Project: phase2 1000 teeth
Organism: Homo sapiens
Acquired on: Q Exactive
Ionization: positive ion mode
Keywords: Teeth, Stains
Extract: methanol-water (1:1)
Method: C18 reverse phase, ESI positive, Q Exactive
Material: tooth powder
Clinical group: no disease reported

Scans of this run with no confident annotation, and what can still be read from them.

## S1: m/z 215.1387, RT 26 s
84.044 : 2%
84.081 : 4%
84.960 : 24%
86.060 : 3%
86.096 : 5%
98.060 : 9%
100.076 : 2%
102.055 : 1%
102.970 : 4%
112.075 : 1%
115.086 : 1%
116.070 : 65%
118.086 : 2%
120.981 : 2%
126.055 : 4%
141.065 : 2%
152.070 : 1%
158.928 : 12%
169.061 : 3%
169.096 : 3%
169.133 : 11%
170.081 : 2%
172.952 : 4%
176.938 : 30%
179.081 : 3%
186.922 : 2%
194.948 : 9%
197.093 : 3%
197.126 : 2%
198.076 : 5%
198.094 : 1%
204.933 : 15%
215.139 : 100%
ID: Mass differences fit CH2O2 to 169.133. C10H19N2O3+; most likely C10H18N2O3 as [M+H]+. No structure assigned.

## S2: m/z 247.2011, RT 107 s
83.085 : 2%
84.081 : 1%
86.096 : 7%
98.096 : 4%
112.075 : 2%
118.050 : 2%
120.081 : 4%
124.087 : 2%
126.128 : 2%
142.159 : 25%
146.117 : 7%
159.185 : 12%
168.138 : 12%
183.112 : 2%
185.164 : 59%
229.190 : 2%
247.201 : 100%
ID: C12H27N2O3+; most likely C12H26N2O3 as [M+H]+. No structure assigned. Class: Carboxylic acids and derivatives.
Ranked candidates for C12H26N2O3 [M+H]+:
0.13 NCCCCCCCCCNC(=O)OCCO (in silico)
0.87 not listed

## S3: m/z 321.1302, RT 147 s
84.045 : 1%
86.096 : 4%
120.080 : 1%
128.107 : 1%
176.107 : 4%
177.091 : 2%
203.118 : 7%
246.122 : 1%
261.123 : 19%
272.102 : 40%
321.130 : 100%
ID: Composition C15H22NaO6+; not identified further. This ion alone may not settle the call.

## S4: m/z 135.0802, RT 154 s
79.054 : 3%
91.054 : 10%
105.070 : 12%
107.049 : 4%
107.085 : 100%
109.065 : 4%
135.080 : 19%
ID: Mass differences fit CO to 107.085, CH2O to 105.070. C9H11O+; most likely C9H10O as [M+H]+. No structure assigned. Class: Benzene and substituted derivatives.
Ranked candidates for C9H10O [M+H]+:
0.15 3,4-Dimethylbenzaldehyde, Cc1ccc(C=O)cc1C
0.07 2,4-Dimethylbenzaldehyde, Cc1ccc(C=O)c(C)c1
0.04 3,5-Dimethylbenzaldehyde, Cc1cc(C)cc(C=O)c1
0.74 not listed

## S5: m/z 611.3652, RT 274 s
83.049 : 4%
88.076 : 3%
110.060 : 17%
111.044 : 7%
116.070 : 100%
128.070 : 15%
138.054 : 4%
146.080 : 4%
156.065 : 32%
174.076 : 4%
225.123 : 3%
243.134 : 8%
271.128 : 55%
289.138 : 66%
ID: Small ions: 156.065 C7H10NO3+, 128.070 C6H10NO2+, 116.070 C5H10NO2+, 111.044 C6H7O2+, 110.060 C6H8NO+. Formula: undetermined. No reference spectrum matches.

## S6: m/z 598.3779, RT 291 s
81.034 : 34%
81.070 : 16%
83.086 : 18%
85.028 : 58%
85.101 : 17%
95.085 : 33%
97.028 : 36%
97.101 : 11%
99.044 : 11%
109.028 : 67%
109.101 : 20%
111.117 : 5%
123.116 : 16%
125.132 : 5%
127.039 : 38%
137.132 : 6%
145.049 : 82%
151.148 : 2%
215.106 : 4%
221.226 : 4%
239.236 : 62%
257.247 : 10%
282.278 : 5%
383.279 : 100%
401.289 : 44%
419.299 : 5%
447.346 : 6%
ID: Composition C28H56NO12+; not identified further.

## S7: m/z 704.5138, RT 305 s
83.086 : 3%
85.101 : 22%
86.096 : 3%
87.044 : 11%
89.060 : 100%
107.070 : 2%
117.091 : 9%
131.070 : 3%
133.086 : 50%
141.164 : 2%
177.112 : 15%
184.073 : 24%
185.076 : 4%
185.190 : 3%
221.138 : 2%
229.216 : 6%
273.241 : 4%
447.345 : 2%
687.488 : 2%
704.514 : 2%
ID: [M+NH4]+ of C34H70O13; a weak lead is CCCCCCCCCCOCCOCCOCCOCCOCCOCCOCCOCCOCCOCCOCCOCCO or something close to it. Class: Organooxygen compounds.
Ranked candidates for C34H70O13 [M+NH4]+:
0.54 CCCCCCCCCCOCCOCCOCCOCCOCCOCCOCCOCCOCCOCCOCCOCCO
0.46 not listed

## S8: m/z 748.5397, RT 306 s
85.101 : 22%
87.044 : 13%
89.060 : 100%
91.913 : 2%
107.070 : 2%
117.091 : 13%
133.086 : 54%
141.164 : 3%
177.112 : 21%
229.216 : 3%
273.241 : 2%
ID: [M+NH4]+ of C36H74O14; a weak lead is CCCCCCCCCCOCCOCCOCCOCCOCCOCCOCCOCCOCCOCCOCCOCCOCCO or something close to it. Class: Organooxygen compounds.
Ranked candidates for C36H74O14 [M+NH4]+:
0.59 CCCCCCCCCCOCCOCCOCCOCCOCCOCCOCCOCCOCCOCCOCCOCCOCCO
0.41 not listed
